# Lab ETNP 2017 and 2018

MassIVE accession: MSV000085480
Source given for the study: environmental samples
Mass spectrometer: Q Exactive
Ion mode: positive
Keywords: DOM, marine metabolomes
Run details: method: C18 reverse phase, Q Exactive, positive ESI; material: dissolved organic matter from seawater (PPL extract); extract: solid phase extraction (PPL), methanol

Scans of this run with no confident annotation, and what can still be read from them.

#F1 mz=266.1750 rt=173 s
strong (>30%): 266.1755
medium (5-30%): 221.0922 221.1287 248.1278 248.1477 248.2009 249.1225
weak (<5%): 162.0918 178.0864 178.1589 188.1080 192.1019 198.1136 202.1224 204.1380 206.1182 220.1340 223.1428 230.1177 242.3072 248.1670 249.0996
Likely formula C15H23NO3 ([M+H]+, ion C15H24NO3+).

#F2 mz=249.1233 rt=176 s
strong (>30%): 231.1130 [C13H15N2O2+ loss of H2O] 249.1245 [C13H17N2O3+ (precursor)]
medium (5-30%): 203.1180 [C12H15N2O+ loss of CH2O2] 216.0895
weak (<5%): 188.0938
Likely formula C13H16N2O3 ([M+H]+, ion C13H17N2O3+).
Possible structures for C13H16N2O3 [M+H]+ (probability): 7% CC1=C(N2CC2)C(=O)C(CCO)=C(N2CC2)C1=O; 7% Cc1c(CO)c2c(n1C)C(=O)C=C(N(C)C)C2=O; 86% something else

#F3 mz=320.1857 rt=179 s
strong (>30%): 320.1862 [C18H26NO4+ (precursor)]
medium (5-30%): 168.1021 [C9H14NO2+] 303.1333
weak (<5%): 84.0812 [C5H10N+] 108.0804 [C7H10N+] 261.1233 275.1389 302.1136 302.1459 302.1766 303.1678
Tentative composition C18H26NO4+. Another ion of the same compound would help confirm this.

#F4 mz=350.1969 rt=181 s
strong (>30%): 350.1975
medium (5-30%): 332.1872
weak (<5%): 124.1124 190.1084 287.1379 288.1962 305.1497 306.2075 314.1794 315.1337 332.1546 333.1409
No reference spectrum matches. Formula candidates: C19H28NO5+, score 0.94. Top candidate: [M+H]+ of C19H27NO5. If C19H28NO5+: assigned ions: 332.1872 C19H26NO4+, 306.2075 C18H28NO3+, 288.1962 C18H26NO2+, 190.1084 C8H16NO4+, 124.1124 C8H14N+. Losses from the precursor: H2O to 332.1872, CO2 to 306.2075.

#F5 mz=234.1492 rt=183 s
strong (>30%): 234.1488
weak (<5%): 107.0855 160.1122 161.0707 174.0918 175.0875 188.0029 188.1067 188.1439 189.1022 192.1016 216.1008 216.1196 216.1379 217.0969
Tentative composition C14H20NO2+.

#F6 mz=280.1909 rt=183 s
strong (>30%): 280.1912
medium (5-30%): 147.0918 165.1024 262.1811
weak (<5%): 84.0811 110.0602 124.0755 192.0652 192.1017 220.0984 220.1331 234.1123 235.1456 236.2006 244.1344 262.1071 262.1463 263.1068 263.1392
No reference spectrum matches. No formula scored well. Losses from the precursor: H2O to 262.1811. Fragments with one fitting formula: 110.0602 C6H8NO+.

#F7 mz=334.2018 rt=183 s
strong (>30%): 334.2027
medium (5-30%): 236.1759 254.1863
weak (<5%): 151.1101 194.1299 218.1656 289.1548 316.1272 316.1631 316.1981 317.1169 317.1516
Ion formula C19H28NO4+; adduct and structure open. A better scan would help confirm this.

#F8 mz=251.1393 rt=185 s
strong (>30%): 251.1395 [C13H19N2O3+ (precursor)]
medium (5-30%): 138.0912 [C8H12NO+] 178.0863 [C10H12NO2+ loss of C3H7NO] 188.1073 [C12H14NO+ loss of CH5NO2] 205.1342 [C12H17N2O+ loss of CH2O2] 206.1180 [C12H16NO2+ loss of CH3NO] 221.1287 [C12H17N2O2+ loss of CH2O] 233.1297 234.1129 [C13H16NO3+ loss of NH3]
weak (<5%): 96.0444 [C5H6NO+] 124.0760 [C7H10NO+] 145.1016 [C11H13+] 150.0918 [C9H12NO+] 162.0909 [C10H12NO+ loss of C3H7NO2] 164.1072 [C10H14NO+ loss of C3H5NO2] 167.0818 [C8H11N2O2+ loss of C5H8O] 180.1020 [C10H14NO2+ loss of C3H5NO] 190.1229 [C12H16NO+ loss of CH3NO2] 192.1022 [C11H14NO2+ loss of C2H5NO] 215.1207 216.1021 [C13H14NO2+ loss of H2O + NH3] 233.1662
Ion formula C13H19N2O3+; adduct and structure open.

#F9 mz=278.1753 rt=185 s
strong (>30%): 278.1754 [C16H24NO3+ (precursor)]
weak (<5%): 95.0493 [C6H7O+] 119.0853 [C9H11+] 123.0804 [C8H11O+] 124.0757 [C7H10NO+] 139.0766 148.1128 [C10H14N+] 155.0818 162.0912 [C10H12NO+] 183.1014 [C10H15O3+ loss of C6H9N] 190.1225 [C12H16NO+ loss of C4H8O2] 192.1026 [C11H14NO2+ loss of C5H10O] 194.1180 [C11H16NO2+ loss of C5H8O] 214.1597 [C15H20N+ loss of CH2O2 + H2O] 218.1535 [C14H20NO+ loss of C2H4O2] 232.1699 [C15H22NO+ loss of CH2O2] 233.1292 242.1179 242.1540 [C16H20NO+ loss of 2 H2O] 260.1270 260.1652 [C16H22NO2+ loss of H2O] 261.1241
Likely formula C16H23NO3 ([M+H]+, ion C16H24NO3+).

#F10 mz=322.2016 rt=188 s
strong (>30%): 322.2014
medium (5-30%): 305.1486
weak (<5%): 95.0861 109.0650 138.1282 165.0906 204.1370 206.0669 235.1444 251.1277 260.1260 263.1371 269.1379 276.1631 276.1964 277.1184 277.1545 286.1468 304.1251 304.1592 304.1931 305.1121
Tentative composition C18H28NO4+.

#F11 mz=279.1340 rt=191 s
strong (>30%): 261.1235 [C14H17N2O3+ loss of H2O] 279.1335 [C14H19N2O4+ (precursor)]
medium (5-30%): 124.0758 [C7H10NO+] 147.0917 [C9H11N2+] 149.0238 [C8H5O3+] 216.1016 [C13H14NO2+ loss of CH5NO2] 218.1176 [C13H16NO2+ loss of CH3NO2] 233.1306 234.1118 [C13H16NO3+ loss of CH3NO] 243.1159 261.1595 262.1063 [C14H16NO4+ loss of NH3]
weak (<5%): 109.0649 [C7H9O+] 119.0858 [C9H11+] 145.1013 [C11H13+] 147.0803 [C10H11O+] 188.1069 [C12H14NO+ loss of C2H5NO3] 190.1230 [C12H16NO+ loss of C2H3NO3] 191.1059 [C12H15O2+ loss of C2H4N2O2] 192.1015 [C11H14NO2+ loss of C3H5NO2] 219.1138 [C12H15N2O2+ loss of C2H4O2] 244.0978 [C14H14NO3+ loss of H2O + NH3]
Tentative composition C14H19N2O4+.

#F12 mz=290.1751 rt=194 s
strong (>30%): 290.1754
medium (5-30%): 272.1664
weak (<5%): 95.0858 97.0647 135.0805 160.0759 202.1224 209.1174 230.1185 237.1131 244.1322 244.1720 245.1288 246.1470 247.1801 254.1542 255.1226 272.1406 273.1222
Ion formula C17H24NO3+; adduct and structure open.

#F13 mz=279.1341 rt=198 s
strong (>30%): 147.0918 [C9H11N2+] 279.1332 [C14H19N2O4+ (precursor)]
medium (5-30%): 105.0699 [C8H9+] 124.0758 [C7H10NO+] 173.0961 [C12H13O+] 173.1328 [C13H17+] 190.1227 [C12H16NO+ loss of C2H3NO3] 218.1179 [C13H16NO2+ loss of CH3NO2] 233.1303 234.1117 [C13H16NO3+ loss of CH3NO] 247.1081 [C13H15N2O3+ loss of CH4O] 261.1233 [C14H17N2O3+ loss of H2O] 261.1590 262.1056
weak (<5%): 145.1013 [C11H13+] 149.0235 [C8H5O3+] 159.1170 [C12H15+] 243.1130 [C14H15N2O2+ loss of 2 H2O] 251.1396 [C13H19N2O3+ loss of CO]
Tentatively alpha-ribazole, Cc1cc2ncn(C3OC(CO)C(O)C3O)c2cc1C or a related isomer (C14H18N2O4, [M+H]+).
Possible structures for C14H18N2O4 [M+H]+ (probability): 45% alpha-ribazole, Cc1cc2ncn(C3OC(CO)C(O)C3O)c2cc1C; 55% something else

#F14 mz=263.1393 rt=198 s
strong (>30%): 263.1396 [C14H19N2O3+ (precursor)]
medium (5-30%): 218.1187 245.1292 [C14H17N2O2+ loss of H2O] 245.1649 246.1126 [C14H16NO3+ loss of NH3]
weak (<5%): 110.0603 [C6H8NO+] 116.0710 [C5H10NO2+] 122.0601 [C7H8NO+] 124.0760 [C7H10NO+] 157.1017 [C12H13+] 175.1117 [C12H15O+ loss of C2H4N2O2] 176.1067 [C11H14NO+ loss of C3H5NO2] 186.0918 [C12H12NO+ loss of C2H7NO2] 200.1073 [C13H14NO+ loss of CH5NO2] 201.1387 [C13H17N2+ loss of CH2O3] 202.0860 [C12H12NO2+ loss of C2H7NO] 202.1233 [C13H16NO+ loss of CH3NO2] 217.0976 [C12H13N2O2+ loss of C2H6O] 217.1360 218.1379 227.1172 [C14H15N2O+ loss of 2 H2O] 245.0915
Ion formula C14H19N2O3+; adduct and structure open. A better scan would help confirm this.

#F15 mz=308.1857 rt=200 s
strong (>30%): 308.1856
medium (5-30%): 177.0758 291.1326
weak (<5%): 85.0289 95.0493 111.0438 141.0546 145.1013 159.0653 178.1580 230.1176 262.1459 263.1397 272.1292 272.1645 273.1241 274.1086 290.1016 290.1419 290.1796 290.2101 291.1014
Tentative composition C17H26NO4+. A better scan would help confirm this.
